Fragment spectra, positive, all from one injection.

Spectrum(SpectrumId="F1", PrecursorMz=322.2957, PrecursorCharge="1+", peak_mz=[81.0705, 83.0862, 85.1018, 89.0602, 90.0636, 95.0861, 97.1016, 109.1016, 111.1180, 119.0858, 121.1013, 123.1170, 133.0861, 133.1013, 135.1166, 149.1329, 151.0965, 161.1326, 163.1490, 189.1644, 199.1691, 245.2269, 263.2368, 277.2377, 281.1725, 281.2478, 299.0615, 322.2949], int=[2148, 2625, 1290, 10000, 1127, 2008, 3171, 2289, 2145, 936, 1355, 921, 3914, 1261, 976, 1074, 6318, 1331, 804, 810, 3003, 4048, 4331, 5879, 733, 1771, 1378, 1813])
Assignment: Mass differences fit C2H7N to 277.2377. By mass alone: 121.1013 C9H13+, 119.0858 C9H11+, 109.1016 C8H13+, 97.1016 C7H13+, 95.0861 C7H11+, 89.0602 C4H9O2+, 85.1018 C6H13+, 83.0862 C6H11+, 81.0705 C6H9+. tR 6.4 min.

Spectrum(SpectrumId="F2", PrecursorMz=277.2377, PrecursorCharge="1+", peak_mz=[83.0864, 85.1017, 89.0603, 107.0710, 133.0859, 147.0445, 151.0965, 165.0553, 221.1181], int=[230, 2059, 10000, 449, 1937, 364, 3533, 474, 257], label=["", "C6H13+ (*CCCCCC)", "", "C4H11O3+ (*OCCOCCO)", "", "", "C6H15O4+ (*OCCOCCOCCO)", "", ""])
Assignment: Likely 2-[2-(2-nonoxyethoxy)ethoxy]ethanol, CCCCCCCCCOCCOCCOCCO (C15H32O4, [M+H]+). Likely class: Organooxygen compounds. Confidence 0.73. tR 6.4 min.
Ranked candidates for C15H32O4 [M+H]+: 0.73 2-[2-(2-nonoxyethoxy)ethoxy]ethanol, CCCCCCCCCOCCOCCOCCO; 0.03 2-[2-[2-(2-methyloctoxy)ethoxy]ethoxy]ethanol, CCCCCCC(C)COCCOCCOCCO; 0.24 other

Spectrum(SpectrumId="F3", PrecursorMz=299.2579, PrecursorCharge="1+", peak_mz=[77.0062, 81.0705, 83.0862, 85.1017, 93.0702, 95.0164, 95.0860, 97.1018, 107.0861, 109.1015, 111.1171, 119.0857, 121.1015, 123.1168, 133.1011, 135.1168, 137.0963, 137.1324, 141.1274, 147.1170, 149.1323, 155.1433, 161.1323, 163.1480, 245.2266, 253.2524, 263.2368, 281.2482], int=[2348, 6664, 3864, 1211, 1239, 10000, 6569, 3904, 1595, 3789, 2590, 1005, 2175, 2707, 1006, 1223, 1016, 1140, 1972, 1312, 1215, 1971, 1189, 1044, 2500, 1297, 2313, 1639], label=["", "C6H9+", "C6H11+", "C6H13+", "C7H9+", "", "C7H11+", "C7H13+", "C8H11+", "C8H13+", "C8H15+", "C9H11+", "C9H13+", "C9H15+", "C10H13+", "C10H15+", "C9H13O+", "C10H17+", "C9H17O+", "C11H15+", "C11H17+", "C10H19O+", "C12H17+", "C12H19+", "C18H29+", "C17H33O+", "C18H31O+", "C18H33O2+"])
Assignment: Ion C18H35O3+, likely [M+H]+ of C18H34O3; structure open. Confidence 0.79. tR 6.5 min.
Ranked candidates for C18H34O3 [M+H]+: 0.30 FA 18:1+1O, CCCCCCCCC1OC1CCCCCCCC(=O)O; 0.05 10-Oxooctadecanoic acid, CCCCCCCCC(=O)CCCCCCCCC(=O)O; 0.04 12-Oxooctadecanoic acid, CCCCCCC(=O)CCCCCCCCCCC(=O)O; 0.61 other

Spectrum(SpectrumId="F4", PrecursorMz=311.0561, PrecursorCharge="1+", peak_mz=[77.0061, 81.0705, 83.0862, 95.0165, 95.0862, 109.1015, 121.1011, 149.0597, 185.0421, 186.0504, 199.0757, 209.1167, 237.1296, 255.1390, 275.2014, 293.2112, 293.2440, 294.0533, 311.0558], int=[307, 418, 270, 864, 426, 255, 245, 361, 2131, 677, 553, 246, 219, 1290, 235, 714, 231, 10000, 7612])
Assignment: Unassigned. tR 6.5 min.

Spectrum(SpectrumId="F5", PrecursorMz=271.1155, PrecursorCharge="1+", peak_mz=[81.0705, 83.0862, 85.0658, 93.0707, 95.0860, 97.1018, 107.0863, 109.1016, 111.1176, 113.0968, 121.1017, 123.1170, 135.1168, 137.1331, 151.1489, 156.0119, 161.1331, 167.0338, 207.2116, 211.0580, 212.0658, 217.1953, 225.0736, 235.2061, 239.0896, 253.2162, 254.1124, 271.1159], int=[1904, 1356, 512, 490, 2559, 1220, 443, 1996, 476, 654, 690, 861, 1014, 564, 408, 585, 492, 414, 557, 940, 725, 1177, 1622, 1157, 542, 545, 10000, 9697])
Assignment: Mass differences fit C2H6O to 225.0736. Ranked ion formulas (unconfirmed): C17H19OS+, score 0.72; C11H20NaO6+, score 0.11. Under C17H19OS+: assigned ions: 239.0896 C16H15S+, 225.0736 C15H13S+, 211.0580 C14H11S+, 135.1168 C10H15+, 123.1170 C9H15+, 121.1017 C9H13+, 113.0968 C7H13O+, 109.1016 C8H13+, 107.0863 C8H11+, 97.1018 C7H13+, 95.0860 C7H11+, 93.0707 C7H9+, 85.0658 C5H9O+, 83.0862 C6H11+, 81.0705 C6H9+. tR 6.5 min.

Spectrum(SpectrumId="F6", PrecursorMz=221.1536, PrecursorCharge="1+", peak_mz=[105.0702, 109.1015, 119.0858, 121.1010, 123.0808, 133.1012, 137.0598, 137.0962, 147.0806, 151.0755, 165.0911, 175.1483, 203.1433, 221.1535], int=[246, 235, 1420, 248, 236, 279, 2343, 2236, 1290, 2026, 10000, 359, 262, 2318], label=["", "", "C9H11+", "", "", "", "C8H9O2+", "C9H13O+", "C10H11O+", "C9H11O2+", "C10H13O2+", "", "", "C14H21O2+ (precursor)"])
Assignment: Tentatively 2,6-Di-tert-butyl-1,4-benzoquinone, CC(C)(C)C1=CC(=O)C=C(C(C)(C)C)C1=O (C14H20O2, [M+H]+). Confidence 0.64. tR 6.5 min.
Ranked candidates for C14H20O2 [M+H]+: 0.64 2,6-Di-tert-butyl-1,4-benzoquinone, CC(C)(C)C1=CC(=O)C=C(C(C)(C)C)C1=O; 0.07 CC(C)(C)C1=CC(=O)C(C(C)(C)C)=CC1=O; 0.06 2,2,5,7,8-Pentamethyl-6-chromanol, Cc1c(C)c2c(c(C)c1O)CCC(C)(C)O2; 0.04 2,6-di(butan-2-yl)cyclohexa-2,5-diene-1,4-dione, CCC(C)C1=CC(=O)C=C(C(C)CC)C1=O; 0.19 other

Spectrum(SpectrumId="F7", PrecursorMz=484.3852, PrecursorCharge="1+", peak_mz=[83.0865, 85.1019, 87.0449, 89.0603, 133.0861, 141.1643, 149.0233, 177.1123, 221.1395, 239.1499, 268.7550, 273.2431, 283.1759, 327.2017, 331.1759, 416.3242, 425.7519, 466.3724, 467.3574, 484.3849], int=[227, 1473, 315, 10000, 6963, 232, 315, 2150, 474, 457, 201, 244, 539, 3218, 214, 222, 209, 564, 1326, 884], label=["", "C6H13+", "", "C4H9O2+", "C6H13O3+", "", "", "C8H17O4+", "C10H21O5+", "C10H23O6+", "", "", "C12H27O7+", "C14H31O8+", "", "", "", "", "C24H51O8+", "C24H54NO8+ (precursor)"])
Assignment: [M+NH4]+ of C24H50O8; a weak lead is CCCCCCCCCCOCCOCCOCCOCCOCCOCCOCCO or something close to it. Likely class: Organooxygen compounds. Confidence 0.64. tR 6.5 min.
Ranked candidates for C24H50O8 [M+NH4]+: 0.64 CCCCCCCCCCOCCOCCOCCOCCOCCOCCOCCO; 0.36 other

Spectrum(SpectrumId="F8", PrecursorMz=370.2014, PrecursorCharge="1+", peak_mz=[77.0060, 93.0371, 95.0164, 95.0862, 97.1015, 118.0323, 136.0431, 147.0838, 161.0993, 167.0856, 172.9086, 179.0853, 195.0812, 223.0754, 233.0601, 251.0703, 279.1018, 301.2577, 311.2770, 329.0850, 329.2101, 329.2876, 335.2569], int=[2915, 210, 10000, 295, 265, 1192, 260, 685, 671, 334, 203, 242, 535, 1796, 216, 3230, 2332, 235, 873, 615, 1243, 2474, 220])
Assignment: Tentative composition C22H28NO4+. Some main peaks are unassigned, so the spectrum may be mixed. tR 6.5 min.

Spectrum(SpectrumId="F9", PrecursorMz=282.2791, PrecursorCharge="1+", peak_mz=[81.0704, 83.0861, 85.1021, 93.0707, 95.0860, 97.0656, 97.1017, 99.0447, 100.0765, 107.0863, 109.1015, 111.0810, 111.1171, 114.0918, 121.1016, 123.1177, 125.0966, 128.1074, 135.1172, 137.1329, 142.1226, 149.1325, 163.1488, 177.1650, 191.1805, 247.2419, 265.2534, 282.2787], int=[3430, 6069, 1451, 1530, 4834, 1215, 6431, 1239, 1367, 1576, 2426, 1924, 3093, 2242, 2620, 1418, 1254, 1039, 2898, 845, 822, 2883, 972, 950, 839, 3765, 3259, 10000], label=["C6H9+", "C6H11+", "C6H13+", "C7H9+", "C7H11+", "C6H9O+", "C7H13+", "", "C5H10NO+", "C8H11+", "C8H13+", "C7H11O+", "C8H15+", "C6H12NO+", "C9H13+", "C9H15+", "C8H13O+", "C7H14NO+", "C10H15+", "C10H17+", "C8H16NO+", "C11H17+", "", "", "", "C18H31+", "C18H33O+", "C18H36NO+ (precursor)"])
Assignment: A weak lead: FA 18:1 amide, C18H35NO, [M+H]+. Confidence 0.52. tR 6.5 min.

Spectrum(SpectrumId="F10", PrecursorMz=396.3324, PrecursorCharge="1+", peak_mz=[83.0861, 85.1018, 89.0603, 99.1174, 133.0861, 141.1643, 151.0963, 177.1125, 185.1903, 195.1235, 229.2165, 239.1490, 273.2430, 379.3058], int=[261, 2179, 10000, 275, 5332, 222, 466, 972, 288, 413, 565, 3142, 273, 3154], label=["", "C6H13+", "C4H9O2+", "", "C6H13O3+", "", "C6H15O4+", "C8H17O4+", "", "C8H19O5+", "", "C10H23O6+", "", "C20H43O6+"])
Assignment: [M+NH4]+ of C20H42O6; a weak lead is 2-[2-[2-[2-(2-decoxyethoxy)ethoxy]ethoxy]ethoxy]ethanol, CCCCCCCCCCOCCOCCOCCOCCOCCO or something close to it. Likely class: Organooxygen compounds. Confidence 0.51. tR 6.6 min.
Ranked candidates for C20H42O6 [M+NH4]+: 0.51 2-[2-[2-[2-(2-decoxyethoxy)ethoxy]ethoxy]ethoxy]ethanol, CCCCCCCCCCOCCOCCOCCOCCOCCO; 0.06 CCCCC(C)CCCCOCCOCCOCCOCCOCCO; 0.05 CCCCCCC(C)CCOCCOCCOCCOCCOCCO; 0.04 CC(C)CCCCCCCOCCOCCOCCOCCOCCO; 0.04 CCCCCC(C)CCCOCCOCCOCCOCCOCCO; 0.30 other

Spectrum(SpectrumId="F11", PrecursorMz=380.3379, PrecursorCharge="1+", peak_mz=[83.0864, 85.1018, 89.0603, 95.0857, 97.1018, 99.1172, 107.0708, 113.0602, 133.0861, 143.9610, 151.0967, 177.1125, 195.1227, 229.2164, 312.1231, 334.1059, 335.2793, 339.1247, 339.1940, 345.2621, 380.3372], int=[244, 1495, 7012, 236, 300, 202, 393, 365, 3445, 212, 410, 875, 4944, 613, 491, 267, 10000, 283, 670, 202, 2244], label=["", "C6H13+", "", "", "", "", "", "", "", "", "C6H15O4+", "", "C8H19O5+", "", "", "", "C18H39O5+", "", "", "", "C20H46NO5+ (precursor)"])
Assignment: [M+NH4]+ of C20H42O5; probably 3,6,9,12-Tetraoxatetracosan-1-ol, CCCCCCCCCCCCOCCOCCOCCOCCO or a near isomer. Likely class: Organooxygen compounds. Confidence 0.76. tR 6.6 min.
Ranked candidates for C20H42O5 [M+NH4]+: 0.76 3,6,9,12-Tetraoxatetracosan-1-ol, CCCCCCCCCCCCOCCOCCOCCOCCO; 0.24 other

Spectrum(SpectrumId="F12", PrecursorMz=322.2379, PrecursorCharge="1+", peak_mz=[81.0704, 83.0862, 85.1019, 89.0604, 95.0859, 97.1017, 107.0857, 109.1015, 111.1174, 119.0859, 121.1013, 123.1171, 125.1327, 133.1011, 135.1168, 147.1165, 149.1327, 151.0964, 161.1329, 163.1481, 165.1277, 175.1484, 179.1435, 245.2269, 261.1830, 263.2371, 281.2489, 322.2398], int=[2003, 3057, 1158, 1167, 2337, 4809, 955, 1820, 2168, 1152, 1010, 1559, 906, 1543, 1017, 1090, 1192, 1416, 1094, 1182, 1227, 1025, 891, 4075, 846, 4160, 1043, 10000], label=["C6H9+", "C6H11+", "C6H13+", "", "C7H11+", "C7H13+", "C8H11+", "C8H13+", "C8H15+", "C9H11+", "C9H13+", "C9H15+", "C9H17+", "C10H13+", "C10H15+", "C11H15+", "C11H17+", "", "C12H17+", "C12H19+", "C11H17O+", "C13H19+", "C12H19O+", "C18H29+", "", "C18H31O+", "", "C19H32NO3+ (precursor)"])
Assignment: Tentative composition C19H32NO3+. Confidence 0.88. tR 6.6 min.

Spectrum(SpectrumId="F13", PrecursorMz=299.1621, PrecursorCharge="1+", peak_mz=[77.0061, 81.0704, 83.0862, 95.0164, 95.0861, 97.1016, 101.0965, 107.0859, 109.1015, 111.0807, 111.1172, 118.0321, 121.1010, 123.1170, 133.1012, 135.1168, 137.1324, 149.1326, 151.1478, 161.1328, 184.8893, 199.0735, 245.2268, 253.1971, 258.2423, 263.2374, 281.2460, 299.1646], int=[2861, 3833, 4915, 10000, 5723, 3416, 1840, 1249, 4026, 874, 2524, 957, 1691, 4153, 975, 1142, 1151, 1169, 1057, 916, 915, 3865, 1680, 1050, 1052, 2485, 1185, 4658], label=["", "C6H9+", "C6H11+", "", "C7H11+", "C7H13+", "C6H13O+", "C8H11+", "C8H13+", "C7H11O+", "C8H15+", "", "C9H13+", "C9H15+", "C10H13+", "C10H15+", "C10H17+", "C11H17+", "C11H19+", "C12H17+", "", "C6H16O5P+", "", "", "", "", "", "C12H28O6P+ (precursor)"])
Assignment: Tentative composition C12H28O6P+. May be an in-source fragment. Confidence 0.87. tR 6.6 min.

Spectrum(SpectrumId="F14", PrecursorMz=225.2213, PrecursorCharge="1+", peak_mz=[81.0705, 83.0861, 85.0654, 85.1016, 95.0860, 97.1017, 99.0808, 105.0339, 107.0858, 109.1015, 111.1170, 113.0964, 121.1012, 123.0805, 123.1171, 127.0756, 127.1119, 129.1276, 137.1325, 141.1276, 147.0441, 151.1481, 165.1639, 179.1797, 189.1636, 207.1749, 207.2108, 225.2206], int=[4756, 2349, 1750, 811, 6904, 3162, 584, 10000, 511, 5903, 991, 1152, 798, 1073, 6152, 420, 545, 455, 3267, 465, 2126, 1643, 597, 710, 467, 1477, 2654, 1925], label=["C6H9+", "C6H11+", "C5H9O+", "C6H13+", "C7H11+", "C7H13+", "C6H11O+", "", "C8H11+", "C8H13+", "C8H15+", "C7H13O+", "C9H13+", "", "C9H15+", "", "C8H15O+", "C8H17O+", "C10H17+", "C9H17O+", "", "C11H19+", "C12H21+", "C13H23+", "", "", "C15H27+", "C15H29O+ (precursor)"])
Assignment: Composition C15H29O+; not identified further. Confidence 1.00. tR 6.7 min.

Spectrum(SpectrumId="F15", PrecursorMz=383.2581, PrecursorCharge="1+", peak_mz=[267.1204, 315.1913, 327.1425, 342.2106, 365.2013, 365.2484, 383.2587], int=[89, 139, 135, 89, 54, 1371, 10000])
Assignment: Mass differences fit H2O to 365.2484. Ranked ion formulas (unconfirmed): C25H35O3+, score 0.84. tR 6.7 min.

Spectrum(SpectrumId="F16", PrecursorMz=415.2096, PrecursorCharge="1+", peak_mz=[81.0704, 95.0864, 109.1008, 155.0684, 167.0557, 169.0357, 189.0163, 201.0670, 205.0856, 259.0580, 285.0736, 301.1405, 303.0835, 347.1515, 357.1679, 371.1834, 374.1991, 374.2415, 415.2095], int=[176, 115, 106, 383, 291, 192, 154, 111, 95, 909, 316, 123, 1163, 110, 232, 2218, 223, 140, 10000], label=["C6H9+", "C7H11+", "C8H13+", "C6H12NaO3+", "C5H11O6+", "", "C8H6NaO4+", "", "C12H13O3+", "C12H12NaO5+", "C14H14NaO5+", "", "", "", "C19H26NaO5+", "C20H28NaO5+", "", "", "C22H32NaO6+ (precursor)"])
Assignment: Tentative composition C22H32NaO6+. Confidence 0.88. tR 6.7 min.

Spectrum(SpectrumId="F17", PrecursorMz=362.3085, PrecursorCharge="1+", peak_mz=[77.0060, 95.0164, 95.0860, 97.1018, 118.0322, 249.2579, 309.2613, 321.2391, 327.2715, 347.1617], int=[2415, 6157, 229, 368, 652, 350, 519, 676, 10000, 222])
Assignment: Mass differences fit H2O + NH3 to 327.2715. Ranked ion formulas (unconfirmed): C20H44NO2S+, score 0.10. tR 6.7 min.

Spectrum(SpectrumId="F18", PrecursorMz=394.2591, PrecursorCharge="1+", peak_mz=[81.0196, 85.0653, 85.1014, 89.0603, 95.0858, 113.0964, 133.0860, 149.0234, 154.0119, 194.1154, 195.1220, 219.0648, 260.2939, 349.2943, 353.2059, 353.2199, 353.2662, 394.2560], int=[522, 1285, 466, 2097, 613, 8887, 454, 10000, 453, 742, 1010, 2266, 446, 605, 723, 709, 7085, 956], label=["", "C5H9O+", "C6H13+", "", "C7H11+", "C7H13O+", "", "C8H5O3+", "", "", "", "", "", "", "", "", "", "C22H36NO5+ (precursor)"])
Assignment: Ion C22H36NO5+, likely [M+NH4]+ of C22H32O5; structure open. Confidence 0.72. tR 6.8 min.

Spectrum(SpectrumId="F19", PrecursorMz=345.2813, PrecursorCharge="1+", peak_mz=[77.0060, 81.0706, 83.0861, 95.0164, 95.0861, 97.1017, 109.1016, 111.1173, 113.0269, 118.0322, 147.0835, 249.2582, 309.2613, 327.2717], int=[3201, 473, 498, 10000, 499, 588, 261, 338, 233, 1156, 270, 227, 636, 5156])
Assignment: Mass differences fit H2O to 327.2717. Ranked ion formulas (unconfirmed): C20H41O2S+, score 0.84. Top candidate: [M+H]+ of C20H40O2S. Under C20H41O2S+: fragment formulas: 327.2717 C20H39OS+, 309.2613 C20H37S+, 97.1017 C7H13+, 95.0861 C7H11+, 95.0164 C2H7O2S+, 83.0861 C6H11+, 81.0706 C6H9+, 77.0060 C2H5OS+. tR 6.8 min.

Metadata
Instrument: Q Exactive
Sample: run type: pooled QC
Data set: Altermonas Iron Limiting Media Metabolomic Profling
Keywords: Altermonas, Petrobactin, Siderophores, Metabolomics
